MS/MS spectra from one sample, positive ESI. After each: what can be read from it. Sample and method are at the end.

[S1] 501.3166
(55.0548,19) (C4H7+)
(81.0700,14) (C6H9+)
(95.0855,24) (C7H11+)
(105.0699,13) (C8H9+)
(107.0855,24) (C8H11+)
(109.1012,36) (C8H13+)
(119.0855,29) (C9H11+)
(121.1012,20)
(133.1011,19)
(135.1168,30) (C10H15+)
(145.1011,26) (C11H13+)
(147.1168,26) (C11H15+)
(149.0961,100) (C10H13O+)
(157.1013,14) (C12H13+)
(159.1169,41) (C12H15+)
(161.1326,27) (C12H17+)
(171.1168,15) (C13H15+)
(173.1326,33) (C13H17+)
(175.1481,72) (C13H19+)
(183.1165,15) (C14H15+)
(185.1325,44) (C14H17+)
(187.1480,40) (C14H19+)
(199.1482,34) (C15H19+)
(201.1637,17) (C15H21+)
(203.1430,14) (C14H19O+)
(217.1588,22) (C15H21O+)
(221.1536,19) (C14H21O2+)
(231.1380,17) (C15H19O2+)
(233.1537,29) (C15H21O2+)
(245.1536,17) (C16H21O2+)
(419.2947,22)
(437.3051,32) (C27H42NaO3+ loss of CH2O2 + H2O)
(455.3156,49) (C27H44NaO4+ loss of CH2O2)
(456.3195,17)
(465.2998,15)
(483.3103,26) (C28H44NaO5+ loss of H2O)
Annotation?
Best ion formula, uncertain: C28H46NaO6+. Another ion of the same compound would help confirm this. Estimated probability 0.59. Observed at 4.6 min.

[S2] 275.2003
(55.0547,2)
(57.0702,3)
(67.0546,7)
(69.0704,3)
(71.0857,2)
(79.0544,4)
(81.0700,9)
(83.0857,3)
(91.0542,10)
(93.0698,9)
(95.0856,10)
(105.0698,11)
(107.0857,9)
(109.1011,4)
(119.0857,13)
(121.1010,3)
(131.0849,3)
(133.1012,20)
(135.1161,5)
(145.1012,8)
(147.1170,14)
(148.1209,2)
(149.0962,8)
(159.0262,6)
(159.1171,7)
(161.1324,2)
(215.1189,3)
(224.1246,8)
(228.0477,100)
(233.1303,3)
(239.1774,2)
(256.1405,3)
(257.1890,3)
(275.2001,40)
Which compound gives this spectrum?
The ion is C18H27O2+. Observed at 4.6 min.

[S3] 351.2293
(67.0546,39) (C5H7+)
(69.0703,17) (C5H9+)
(79.0545,10) (C6H7+)
(81.0700,85) (C6H9+)
(83.0857,19) (C6H11+)
(93.0698,22) (C7H9+)
(95.0856,100) (C7H11+)
(97.1014,21) (C7H13+)
(107.0857,22) (C8H11+)
(109.1013,46) (C8H13+)
(119.0854,15) (C9H11+)
(121.1013,31)
(123.1167,28) (C9H15+)
(131.0852,12) (C10H11+)
(133.1011,19)
(135.1168,19) (C10H15+)
(137.1326,14) (C10H17+)
(147.1170,20) (C11H15+)
(161.1325,25) (C12H17+)
(173.1322,11) (C13H17+)
(179.1433,13) (C12H19O+)
(189.0435,12)
(230.1319,12)
(239.1378,16)
(248.1428,14)
(261.1309,19)
(261.2213,19)
(270.1367,27)
(279.1421,10)
(279.2316,30)
(299.2365,15)
(309.1632,31)
(311.1544,18)
(317.6677,16)
(320.1687,42)
(320.6703,12)
Best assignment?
Best ion formula, uncertain: C24H31O2+. May be an in-source fragment. Estimated probability 0.89. Observed at 4.6 min.

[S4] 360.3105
(67.0546,41) (C5H7+)
(69.0703,22) (C5H9+)
(71.0496,7) (C4H7O+)
(79.0542,9) (C6H7+)
(81.0701,61) (C6H9+)
(83.0855,10) (C6H11+)
(85.0648,7) (C5H9O+)
(93.0699,10) (C7H9+)
(95.0856,96) (C7H11+)
(97.1010,10) (C7H13+)
(107.0855,35) (C8H11+)
(109.1013,72) (C8H13+)
(110.1045,7)
(117.0694,7) (C9H9+)
(119.0854,11) (C9H11+)
(121.1012,35)
(123.1168,48) (C9H15+)
(133.1011,13)
(135.1169,22) (C10H15+)
(137.1326,22) (C10H17+)
(147.1166,22) (C11H15+)
(148.1200,7)
(149.1327,9) (C11H17+)
(151.1113,9) (C10H15O+)
(155.1070,9) (C9H15O2+)
(161.1324,12) (C12H17+)
(163.1477,11) (C12H19+)
(165.1280,8) (C11H17O+)
(173.1168,24) (C9H17O3+)
(179.1422,9) (C12H19O+)
(201.0905,7)
(243.2111,9) (C18H27+)
(261.2198,42)
(279.2314,100) (C18H31O2+ loss of C2H11NO2)
(280.2334,26)
(297.2419,23) (C18H33O3+ loss of C2H9NO)
What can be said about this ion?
Likely formula C20H38O4 ([M+NH4]+, ion C20H42NO4+). Estimated probability 0.87. Observed at 4.7 min.

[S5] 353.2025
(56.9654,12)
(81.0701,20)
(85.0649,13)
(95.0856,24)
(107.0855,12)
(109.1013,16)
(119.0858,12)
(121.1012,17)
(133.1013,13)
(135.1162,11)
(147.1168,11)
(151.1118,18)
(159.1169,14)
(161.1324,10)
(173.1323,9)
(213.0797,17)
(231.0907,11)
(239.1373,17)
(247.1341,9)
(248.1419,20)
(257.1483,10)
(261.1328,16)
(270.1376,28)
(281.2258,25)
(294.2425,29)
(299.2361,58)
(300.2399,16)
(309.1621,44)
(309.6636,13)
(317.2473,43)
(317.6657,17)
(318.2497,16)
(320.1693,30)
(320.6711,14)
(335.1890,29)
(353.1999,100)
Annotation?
Fragments with one fitting formula: 173.1323 C13H17+, 161.1324 C12H17+, 159.1169 C12H15+, 147.1168 C11H15+, 135.1162 C10H15+, 119.0858 C9H11+, 109.1013 C8H13+, 107.0855 C8H11+, 95.0856 C7H11+, 81.0701 C6H9+. No confident formula. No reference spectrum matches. Observed at 4.7 min.

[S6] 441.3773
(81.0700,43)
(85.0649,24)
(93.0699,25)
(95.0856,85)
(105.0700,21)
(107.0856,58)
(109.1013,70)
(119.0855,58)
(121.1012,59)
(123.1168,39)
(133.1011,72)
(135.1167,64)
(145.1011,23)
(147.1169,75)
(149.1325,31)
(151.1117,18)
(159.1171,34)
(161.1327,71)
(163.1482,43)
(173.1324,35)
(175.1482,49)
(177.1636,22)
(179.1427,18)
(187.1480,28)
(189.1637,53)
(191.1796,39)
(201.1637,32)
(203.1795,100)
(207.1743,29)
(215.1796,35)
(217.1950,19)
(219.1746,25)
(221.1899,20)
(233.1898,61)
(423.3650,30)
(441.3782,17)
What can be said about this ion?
Ranked ion formulas (unconfirmed): C24H49N4O3+ (score 0.60, explains 100%). If right, neutral C24H48N4O3, [M+H]+. Under C24H49N4O3+: main product ions: 233.1898 C16H25O+, 221.1899 C15H25O+, 219.1746 C15H23O+, 217.1950 C16H25+, 215.1796 C16H23+, 207.1743 C14H23O+, 203.1795 C15H23+, 201.1637 C15H21+, 191.1796 C14H23+, 189.1637 C14H21+, 187.1480 C14H19+, 179.1427 C12H19O+, 177.1636 C13H21+, 175.1482 C13H19+, 173.1324 C13H17+, 163.1482 C12H19+, 161.1327 C12H17+, 159.1171 C12H15+, 151.1117 C10H15O+, 149.1325 C11H17+, 147.1169 C11H15+, 145.1011 C11H13+, 135.1167 C10H15+, 123.1168 C9H15+, 119.0855 C9H11+, 109.1013 C8H13+, 107.0856 C8H11+, 105.0700 C8H9+, 95.0856 C7H11+, 93.0699 C7H9+, 85.0649 C5H9O+, 81.0700 C6H9+. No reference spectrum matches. Observed at 4.7 min.

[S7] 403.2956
(67.0546,35) (C5H7+)
(69.0702,16) (C5H9+)
(70.0655,10) (C4H8N+)
(72.0811,11) (C4H10N+)
(81.0701,52) (C6H9+)
(91.0541,15) (C7H7+)
(93.0701,26) (C7H9+)
(95.0853,50) (C7H11+)
(105.0697,10) (C8H9+)
(107.0854,24) (C8H11+)
(109.1012,31) (C8H13+)
(114.0913,61) (C6H12NO+)
(119.0854,28) (C9H11+)
(121.1010,26)
(123.1168,34) (C9H15+)
(131.1179,37) (C6H15N2O+)
(133.1011,14)
(135.0806,10) (C9H11O+)
(135.1170,10) (C10H15+)
(137.0957,9) (C9H13O+)
(145.1009,27) (C11H13+)
(147.0804,28) (C10H11O+)
(147.1180,17)
(149.0959,14) (C10H13O+)
(151.0753,26) (C9H11O2+)
(163.0753,15) (C10H11O2+)
(171.1174,10) (C13H15+)
(175.0754,15) (C11H11O2+)
(203.1064,11) (C13H15O2+)
(227.1796,13) (C17H23+)
(252.1397,12)
(273.1847,33) (C18H25O2+)
(321.2417,25) (C20H33O3+ loss of C4H6N2)
(344.2584,33) (C22H34NO2+ loss of C2H5NO)
(369.2416,14)
(403.2939,100) (C24H39N2O3+ (precursor))
Best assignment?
Best ion formula, uncertain: C24H39N2O3+. Estimated probability 0.52. Observed at 4.7 min.

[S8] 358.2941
(67.0546,22) (C5H7+)
(81.0701,77) (C6H9+)
(83.0856,15) (C6H11+)
(93.0699,40) (C7H9+)
(95.0856,83) (C7H11+)
(105.0699,30) (C8H9+)
(107.0856,62) (C8H11+)
(109.1012,82) (C8H13+)
(119.0856,42) (C9H11+)
(121.1013,76)
(123.1169,19) (C9H15+)
(133.1012,46)
(135.1168,100) (C10H15+)
(145.1014,22) (C11H13+)
(147.1169,81) (C11H15+)
(149.1326,52) (C11H17+)
(159.1169,23) (C12H15+)
(161.1326,71) (C12H17+)
(163.1485,28) (C12H19+)
(175.1483,40) (C13H19+)
(181.1224,15) (C11H17O2+)
(187.1483,26) (C14H19+)
(189.1642,22) (C14H21+)
(195.1383,22) (C12H19O2+)
(201.1639,37)
(203.1805,16)
(215.1798,44)
(221.1537,29)
(225.1640,15)
(229.1954,20) (C17H25+)
(235.1700,21)
(243.2109,23) (C18H27+)
(247.1693,36)
(261.1848,40)
(275.2004,19)
(339.2690,22)
Best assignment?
The ion is C20H40NO4+. Class: Fatty Acyls. This scan alone may not settle the call. Estimated probability 0.95. Observed at 4.7 min.

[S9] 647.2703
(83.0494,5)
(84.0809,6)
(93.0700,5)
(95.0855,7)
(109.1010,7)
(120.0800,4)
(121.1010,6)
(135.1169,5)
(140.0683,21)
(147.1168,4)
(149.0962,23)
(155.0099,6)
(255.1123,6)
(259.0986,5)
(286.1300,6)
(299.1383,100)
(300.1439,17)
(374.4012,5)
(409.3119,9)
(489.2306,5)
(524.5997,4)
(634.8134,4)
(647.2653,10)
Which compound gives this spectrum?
Fragments with one fitting formula: 149.0962 C10H13O+, 109.1010 C8H13+, 95.0855 C7H11+, 93.0700 C7H9+, 84.0809 C5H10N+. No confident formula. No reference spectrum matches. Observed at 4.7 min.

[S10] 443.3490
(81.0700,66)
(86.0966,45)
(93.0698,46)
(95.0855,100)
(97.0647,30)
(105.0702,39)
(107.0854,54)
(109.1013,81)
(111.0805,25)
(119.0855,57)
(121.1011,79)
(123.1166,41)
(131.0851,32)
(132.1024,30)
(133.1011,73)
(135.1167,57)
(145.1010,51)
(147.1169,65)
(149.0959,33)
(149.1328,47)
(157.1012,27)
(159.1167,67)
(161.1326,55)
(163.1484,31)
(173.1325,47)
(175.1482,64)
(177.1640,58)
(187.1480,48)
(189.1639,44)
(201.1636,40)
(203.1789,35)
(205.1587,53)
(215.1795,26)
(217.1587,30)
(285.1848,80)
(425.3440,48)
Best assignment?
Fragments with one fitting formula: 173.1325 C13H17+, 163.1484 C12H19+, 161.1326 C12H17+, 159.1167 C12H15+, 157.1012 C12H13+, 149.1328 C11H17+, 147.1169 C11H15+, 145.1010 C11H13+, 135.1167 C10H15+, 132.1024 C6H14NO2+, 131.0851 C10H11+, 123.1166 C9H15+, 119.0855 C9H11+, 109.1013 C8H13+, 107.0854 C8H11+, 105.0702 C8H9+, 95.0855 C7H11+, 93.0698 C7H9+, 86.0966 C5H12N+, 81.0700 C6H9+. Possible markers: 86.0966 (leucine or isoleucine immonium). Ranked ion formulas (unconfirmed): C24H47N2O5+ (score 0.17, explains 90%). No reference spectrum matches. Observed at 4.7 min.

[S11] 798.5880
(81.0701,2)
(95.0854,2)
(109.1013,3)
(121.1012,2)
(145.1012,11) (C11H13+)
(147.1165,2)
(149.1323,4)
(161.1324,2)
(199.1481,3)
(201.1637,2)
(213.1636,2)
(215.1793,4)
(227.1797,2)
(245.1532,3)
(255.1738,2)
(259.1694,2)
(309.2569,55) (C23H33+)
(310.2599,12)
(319.2419,4)
(327.2688,6) (C23H35O+)
(337.2523,16) (C24H33O+)
(338.2569,4)
(355.2633,49) (C24H35O2+)
(356.2664,11)
(373.2739,79) (C24H37O3+)
(374.2770,16)
(391.2844,100) (C24H39O4+)
(392.2880,22)
Annotation?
[2M+NH4]+ of C24H38O4; probably 12-Ketolithocholic acid, CC(CCC(=O)O)C1CCC2C3CCC4CC(O)CCC4(C)C3CC(=O)C12C or a near isomer. Class: Steroids and steroid derivatives. Another ion of the same compound would help confirm this. Estimated probability 0.77. Observed at 4.8 min.

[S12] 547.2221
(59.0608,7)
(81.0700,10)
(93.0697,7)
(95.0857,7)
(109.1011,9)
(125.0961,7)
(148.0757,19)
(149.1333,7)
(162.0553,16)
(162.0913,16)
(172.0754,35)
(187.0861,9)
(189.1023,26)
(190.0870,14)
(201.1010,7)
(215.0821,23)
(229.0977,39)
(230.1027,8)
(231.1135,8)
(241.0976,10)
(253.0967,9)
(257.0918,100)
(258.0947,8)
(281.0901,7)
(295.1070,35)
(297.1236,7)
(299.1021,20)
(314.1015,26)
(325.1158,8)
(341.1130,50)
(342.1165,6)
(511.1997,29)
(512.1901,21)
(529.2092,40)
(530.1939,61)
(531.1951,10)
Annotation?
Neutral losses: NH3 to 530.1939, 2 H2O to 511.1997. Ranked ion formulas (unconfirmed): C32H33F2N2O2S+ (score 0.58, explains 97%); C26H35N4O7S+ (score 0.37, explains 93%). If right, neutral C32H32F2N2O2S, [M+H]+. Under C32H33F2N2O2S+: fragment formulas: 530.1939 C32H30F2NO2S+, 529.2092 C32H31F2N2OS+, 511.1997 C32H29F2N2S+, 297.1236 C15H19F2N2S+, 295.1070 C15H17F2N2S+, 281.0901 C17H11F2N2+, 257.0918 C12H15F2N2S+, 253.0967 C15H13N2O2+, 241.0976 C14H13N2O2+, 231.1135 C13H15N2O2+, 229.0977 C13H13N2O2+, 215.0821 C12H11N2O2+, 190.0870 C11H12NO2+, 189.1023 C11H13N2O+, 187.0861 C11H11N2O+, 172.0754 C11H10NO+, 162.0913 C10H12NO+, 162.0553 C9H8NO2+, 148.0757 C9H10NO+, 125.0961 C8H13O+, 109.1011 C8H13+, 95.0857 C7H11+, 93.0697 C7H9+, 81.0700 C6H9+, 59.0608 C2H7N2+. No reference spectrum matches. Observed at 4.8 min.

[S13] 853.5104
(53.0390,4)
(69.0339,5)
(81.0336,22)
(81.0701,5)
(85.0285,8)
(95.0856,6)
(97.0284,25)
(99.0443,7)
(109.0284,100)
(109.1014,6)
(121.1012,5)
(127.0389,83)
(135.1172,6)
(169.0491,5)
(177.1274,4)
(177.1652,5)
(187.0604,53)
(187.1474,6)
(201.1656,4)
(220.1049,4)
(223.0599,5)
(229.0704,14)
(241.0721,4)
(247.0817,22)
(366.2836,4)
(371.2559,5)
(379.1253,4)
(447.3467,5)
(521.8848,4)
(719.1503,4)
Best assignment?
Fragments with one fitting formula: 135.1172 C10H15+, 109.1014 C8H13+, 99.0443 C5H7O2+, 95.0856 C7H11+, 85.0285 C4H5O2+, 81.0701 C6H9+, 81.0336 C5H5O+, 69.0339 C4H5O+. No confident formula. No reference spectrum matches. Observed at 4.8 min.

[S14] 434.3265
(69.0338,8) (C4H5O+)
(69.0703,3)
(81.0701,5) (C6H9+)
(85.0284,3)
(93.0699,4) (C7H9+)
(95.0856,5) (C7H11+)
(105.0701,4)
(107.0857,15) (C8H11+)
(108.0890,5)
(109.1012,6) (C8H13+)
(111.0441,3)
(119.0856,100) (C9H11+)
(120.0889,52)
(121.0923,3)
(121.1009,3)
(133.1010,4)
(135.0805,38) (C9H11O+)
(136.0839,17)
(145.1012,4)
(147.1169,4)
(159.1169,3)
(191.1066,5) (C12H15O2+)
(434.3261,5) (C26H44NO4+ (precursor))
Annotation?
The ion is C26H44NO4+. This scan alone may not settle the call. Estimated probability 0.92. Observed at 4.8 min.

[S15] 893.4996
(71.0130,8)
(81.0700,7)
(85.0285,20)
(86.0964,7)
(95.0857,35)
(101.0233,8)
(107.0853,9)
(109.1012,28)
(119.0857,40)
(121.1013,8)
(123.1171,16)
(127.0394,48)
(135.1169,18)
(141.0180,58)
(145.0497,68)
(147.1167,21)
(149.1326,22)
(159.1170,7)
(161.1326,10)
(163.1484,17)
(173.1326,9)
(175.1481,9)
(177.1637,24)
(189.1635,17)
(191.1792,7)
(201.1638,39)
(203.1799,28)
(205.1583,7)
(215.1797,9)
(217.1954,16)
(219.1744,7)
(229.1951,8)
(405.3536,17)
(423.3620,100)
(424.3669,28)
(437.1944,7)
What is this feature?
Fragments with one fitting formula: 173.1326 C13H17+, 163.1484 C12H19+, 161.1326 C12H17+, 159.1170 C12H15+, 149.1326 C11H17+, 147.1167 C11H15+, 135.1169 C10H15+, 127.0394 C6H7O3+, 123.1171 C9H15+, 119.0857 C9H11+, 109.1012 C8H13+, 107.0853 C8H11+, 101.0233 C4H5O3+, 95.0857 C7H11+, 86.0964 C5H12N+, 85.0285 C4H5O2+, 81.0700 C6H9+, 71.0130 C3H3O2+. No confident formula. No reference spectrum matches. Observed at 4.8 min.

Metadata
Organism: Mus musculus
Instrument: Q Exactive
Study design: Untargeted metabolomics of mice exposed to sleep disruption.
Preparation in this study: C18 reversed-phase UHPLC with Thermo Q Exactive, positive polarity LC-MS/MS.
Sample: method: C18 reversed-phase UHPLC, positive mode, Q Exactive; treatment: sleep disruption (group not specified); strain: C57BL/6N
Project: ONR MouseStudy
MassIVE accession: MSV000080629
